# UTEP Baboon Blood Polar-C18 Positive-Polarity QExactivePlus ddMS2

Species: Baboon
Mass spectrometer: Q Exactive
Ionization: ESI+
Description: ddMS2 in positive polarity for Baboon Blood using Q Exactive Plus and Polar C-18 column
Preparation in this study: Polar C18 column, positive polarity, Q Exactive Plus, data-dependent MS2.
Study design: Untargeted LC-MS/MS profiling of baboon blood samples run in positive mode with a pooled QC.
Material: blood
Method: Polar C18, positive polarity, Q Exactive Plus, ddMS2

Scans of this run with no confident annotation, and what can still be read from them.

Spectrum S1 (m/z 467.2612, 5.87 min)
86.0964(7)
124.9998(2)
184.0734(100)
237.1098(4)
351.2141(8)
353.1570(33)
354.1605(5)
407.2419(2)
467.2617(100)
By mass alone: 86.0964 C5H12N+.

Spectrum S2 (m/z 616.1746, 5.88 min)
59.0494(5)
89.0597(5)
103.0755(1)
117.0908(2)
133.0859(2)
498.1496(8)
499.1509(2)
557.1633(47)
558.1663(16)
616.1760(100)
By mass alone: 89.0597 C4H9O2+, 59.0494 C3H7O+.

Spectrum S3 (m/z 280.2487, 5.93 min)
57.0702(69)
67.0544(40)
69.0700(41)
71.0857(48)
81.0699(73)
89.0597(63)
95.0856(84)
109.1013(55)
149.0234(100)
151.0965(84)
By mass alone: 151.0965 C6H15O4+, 71.0857 C5H11+, 69.0700 C5H9+, 67.0544 C5H7+, 57.0702 C4H9+.

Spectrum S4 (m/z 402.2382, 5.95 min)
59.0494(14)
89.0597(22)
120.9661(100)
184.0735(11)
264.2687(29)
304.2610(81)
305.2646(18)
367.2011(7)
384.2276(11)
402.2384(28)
Composition C18H38NNaO5P+; not identified further.

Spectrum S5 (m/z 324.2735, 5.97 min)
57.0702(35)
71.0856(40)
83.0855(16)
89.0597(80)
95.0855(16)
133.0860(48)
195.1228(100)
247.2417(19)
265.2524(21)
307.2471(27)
Tentatively CCCCCCCCOCCOCCOCCOCCO (C16H34O5, [M+NH4]+). Likely class: Organooxygen compounds.
Peak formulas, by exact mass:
- 57.0702: C4H9+
- 71.0856: C5H11+
- 83.0855: C6H11+
- 89.0597: C4H9O2+
- 95.0855: C7H11+
- 133.0860: C6H13O3+
- 195.1228: C8H19O5+
- 307.2471: C16H35O5+ (loss of NH3)
Chance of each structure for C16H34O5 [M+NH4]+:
- CCCCCCCCOCCOCCOCCOCCO: 0.61
- none of these: 0.39

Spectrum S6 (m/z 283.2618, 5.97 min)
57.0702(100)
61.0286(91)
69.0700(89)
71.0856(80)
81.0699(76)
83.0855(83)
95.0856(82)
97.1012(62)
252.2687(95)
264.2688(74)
By mass alone: 97.1012 C7H13+, 95.0856 C7H11+, 83.0855 C6H11+, 81.0699 C6H9+, 71.0856 C5H11+, 69.0700 C5H9+, 61.0286 C2H5O2+, 57.0702 C4H9+.

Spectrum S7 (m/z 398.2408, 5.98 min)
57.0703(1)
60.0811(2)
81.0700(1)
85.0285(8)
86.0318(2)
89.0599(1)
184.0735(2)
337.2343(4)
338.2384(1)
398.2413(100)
Tentatively CC(C)(C)C(=O)Nc1cc(NC(=O)C(C)(C)C)cc(NC(=O)C(C)(C)C)c1 (C21H33N3O3, [M+Na]+). Another ion of the same compound would help confirm this.
Peak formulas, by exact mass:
- 57.0703: C4H9+
- 60.0811: C3H10N+
- 81.0700: C6H9+
- 85.0285: C4H5O2+
- 184.0735: C10H11NNaO+
- 398.2413: precursor

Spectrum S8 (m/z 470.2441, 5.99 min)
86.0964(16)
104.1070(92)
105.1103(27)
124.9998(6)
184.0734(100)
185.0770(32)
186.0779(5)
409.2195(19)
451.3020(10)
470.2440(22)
By mass alone: 104.1070 C5H14NO+, 86.0964 C5H12N+.
